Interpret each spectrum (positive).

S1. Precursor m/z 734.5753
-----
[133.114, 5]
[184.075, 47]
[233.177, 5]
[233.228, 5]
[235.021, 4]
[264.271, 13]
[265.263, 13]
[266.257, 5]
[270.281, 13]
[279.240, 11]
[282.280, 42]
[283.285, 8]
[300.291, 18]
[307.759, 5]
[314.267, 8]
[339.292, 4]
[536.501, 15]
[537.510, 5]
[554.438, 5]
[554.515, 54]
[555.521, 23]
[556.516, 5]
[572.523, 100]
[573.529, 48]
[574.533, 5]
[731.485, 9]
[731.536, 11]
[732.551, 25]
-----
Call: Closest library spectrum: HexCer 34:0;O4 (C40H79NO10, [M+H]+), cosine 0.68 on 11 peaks; too weak to name it. No formula scored well. Neutral losses: C6H10O5 to 572.523, C6H12O6 to 554.515. Retention time: 11.9 min.

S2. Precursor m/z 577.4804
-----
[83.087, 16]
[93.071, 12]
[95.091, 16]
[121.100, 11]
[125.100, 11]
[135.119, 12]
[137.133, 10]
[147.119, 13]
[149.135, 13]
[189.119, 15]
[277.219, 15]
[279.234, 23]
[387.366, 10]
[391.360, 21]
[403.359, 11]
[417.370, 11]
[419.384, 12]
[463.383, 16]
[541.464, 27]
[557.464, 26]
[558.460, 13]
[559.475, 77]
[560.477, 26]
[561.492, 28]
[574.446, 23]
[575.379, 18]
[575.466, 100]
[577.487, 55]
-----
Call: Best ion formula, uncertain: C36H65O5+. Retention time: 12.1 min.

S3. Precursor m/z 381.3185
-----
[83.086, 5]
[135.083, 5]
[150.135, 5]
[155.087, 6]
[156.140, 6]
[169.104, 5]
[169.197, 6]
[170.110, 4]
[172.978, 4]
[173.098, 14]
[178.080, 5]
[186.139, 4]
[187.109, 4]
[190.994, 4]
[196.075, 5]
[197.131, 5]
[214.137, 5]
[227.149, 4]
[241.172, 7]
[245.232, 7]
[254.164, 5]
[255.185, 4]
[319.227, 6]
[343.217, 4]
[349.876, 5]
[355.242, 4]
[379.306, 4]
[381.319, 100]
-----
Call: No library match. No formula scored well. Fragments with one fitting formula: 169.197 C12H25+, 155.087 C12H11+, 83.086 C6H11+. Retention time: 12.4 min.

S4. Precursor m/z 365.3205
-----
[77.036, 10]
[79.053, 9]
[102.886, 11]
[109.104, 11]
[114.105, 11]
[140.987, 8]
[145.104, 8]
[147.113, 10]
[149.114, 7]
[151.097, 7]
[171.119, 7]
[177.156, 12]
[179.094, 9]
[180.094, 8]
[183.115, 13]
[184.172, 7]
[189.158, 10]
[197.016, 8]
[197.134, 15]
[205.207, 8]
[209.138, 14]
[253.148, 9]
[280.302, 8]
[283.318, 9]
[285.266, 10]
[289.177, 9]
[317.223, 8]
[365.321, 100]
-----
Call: Best ion formula, uncertain: C27H41+. A better scan would help confirm this. Retention time: 12.4 min.

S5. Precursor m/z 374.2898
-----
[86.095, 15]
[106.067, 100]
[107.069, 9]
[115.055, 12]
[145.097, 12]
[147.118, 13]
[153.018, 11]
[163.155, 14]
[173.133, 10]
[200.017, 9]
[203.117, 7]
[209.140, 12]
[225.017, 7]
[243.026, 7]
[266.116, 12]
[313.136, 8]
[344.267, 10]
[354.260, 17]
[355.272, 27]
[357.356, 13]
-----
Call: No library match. Tentative formulas, best first: C20H40NO5+ 0.13. Fragments with one fitting formula: 163.155 C6H19N4O+. Retention time: 12.4 min.

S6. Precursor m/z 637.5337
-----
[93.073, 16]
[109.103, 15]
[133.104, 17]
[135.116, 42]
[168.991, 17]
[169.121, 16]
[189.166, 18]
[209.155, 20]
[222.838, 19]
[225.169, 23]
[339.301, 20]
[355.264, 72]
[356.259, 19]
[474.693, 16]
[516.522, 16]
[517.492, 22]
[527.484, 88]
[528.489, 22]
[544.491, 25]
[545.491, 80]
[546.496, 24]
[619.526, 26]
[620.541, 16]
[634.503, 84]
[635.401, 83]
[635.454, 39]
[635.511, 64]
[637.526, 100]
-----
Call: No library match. No formula scored well. Neutral losses: H2O to 619.526. Fragments with one fitting formula: 109.103 C8H13+. Retention time: 13.2 min.

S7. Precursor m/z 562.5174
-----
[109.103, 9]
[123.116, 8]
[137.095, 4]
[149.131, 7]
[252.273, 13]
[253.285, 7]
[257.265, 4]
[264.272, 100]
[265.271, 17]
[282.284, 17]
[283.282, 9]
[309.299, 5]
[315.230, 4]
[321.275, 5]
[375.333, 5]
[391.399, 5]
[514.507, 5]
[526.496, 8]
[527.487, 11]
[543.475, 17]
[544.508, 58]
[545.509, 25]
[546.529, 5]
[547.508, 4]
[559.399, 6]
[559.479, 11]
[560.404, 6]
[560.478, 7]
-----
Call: C36H68NO3+; most likely C36H67NO3 as [M+H]+. No structure assigned. A better scan would help confirm this. Retention time: 13.3 min.
Assigned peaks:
- 109.103 C8H13+
- 252.273 C17H34N+
- 264.272 C18H34N+
- 282.284 C18H36NO+
- 391.399 C27H51O+
- 514.507 C35H64NO+ (CH4O2 lost)
- 526.496 C36H64NO+ (2 H2O lost)
- 527.487 C36H63O2+ (H2O + NH3 lost)
- 544.508 C36H66NO2+ (H2O lost)

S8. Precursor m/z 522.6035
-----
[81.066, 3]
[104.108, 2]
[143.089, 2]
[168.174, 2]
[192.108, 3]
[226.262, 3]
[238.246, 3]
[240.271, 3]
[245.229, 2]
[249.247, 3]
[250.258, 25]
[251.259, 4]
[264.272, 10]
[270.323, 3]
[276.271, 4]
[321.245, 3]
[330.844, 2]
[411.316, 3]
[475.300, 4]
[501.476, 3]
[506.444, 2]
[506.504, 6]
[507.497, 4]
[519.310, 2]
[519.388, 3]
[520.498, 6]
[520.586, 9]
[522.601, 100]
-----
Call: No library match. No formula scored well. Fragments with one fitting formula: 168.174 C11H22N+, 104.108 C5H14NO+. Retention time: 13.5 min.

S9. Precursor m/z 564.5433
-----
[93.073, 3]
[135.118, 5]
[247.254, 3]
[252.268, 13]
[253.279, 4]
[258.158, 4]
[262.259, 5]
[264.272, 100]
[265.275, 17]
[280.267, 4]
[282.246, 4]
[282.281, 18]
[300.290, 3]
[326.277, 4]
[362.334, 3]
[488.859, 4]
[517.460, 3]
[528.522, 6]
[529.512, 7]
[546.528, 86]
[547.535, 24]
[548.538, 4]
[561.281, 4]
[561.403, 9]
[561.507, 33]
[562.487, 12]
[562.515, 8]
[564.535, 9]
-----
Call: A weak lead: Cer 36:2;O2, C36H69NO3, [M+H]+. Retention time: 13.9 min.
Assigned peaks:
- 135.118 C10H15+
- 252.268 C17H34N+
- 264.272 C18H34N+
- 282.246 C17H32NO2+
- 282.281 C18H36NO+
- 528.522 C36H66NO+ (2 H2O lost)
- 546.528 C36H68NO2+ (H2O lost)
- 564.535 C36H70NO3+ precursor

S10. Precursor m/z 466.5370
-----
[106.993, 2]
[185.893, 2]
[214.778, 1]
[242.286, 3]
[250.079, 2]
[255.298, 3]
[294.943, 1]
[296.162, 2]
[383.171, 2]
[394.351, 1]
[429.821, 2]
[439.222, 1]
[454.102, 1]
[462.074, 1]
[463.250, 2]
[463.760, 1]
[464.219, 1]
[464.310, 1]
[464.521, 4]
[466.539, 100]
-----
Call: Best ion formula, uncertain: C32H68N+. Retention time: 14.1 min.

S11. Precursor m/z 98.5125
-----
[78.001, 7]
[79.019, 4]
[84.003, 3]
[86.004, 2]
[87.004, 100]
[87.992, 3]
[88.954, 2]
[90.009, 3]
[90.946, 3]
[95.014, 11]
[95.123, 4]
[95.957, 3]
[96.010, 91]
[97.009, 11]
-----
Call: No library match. No formula scored well. Retention time: 14.9 min.

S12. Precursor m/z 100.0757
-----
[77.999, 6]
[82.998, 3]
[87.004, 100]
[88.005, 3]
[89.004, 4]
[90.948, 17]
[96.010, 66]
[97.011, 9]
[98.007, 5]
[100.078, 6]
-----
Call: Best ion formula, uncertain: C5H10NO+. A better scan would help confirm this. Some main peaks are unassigned, so the spectrum may be mixed. Retention time: 15.0 min.

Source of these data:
Species: Mus musculus
Mass spectrometer: maXis
Preparation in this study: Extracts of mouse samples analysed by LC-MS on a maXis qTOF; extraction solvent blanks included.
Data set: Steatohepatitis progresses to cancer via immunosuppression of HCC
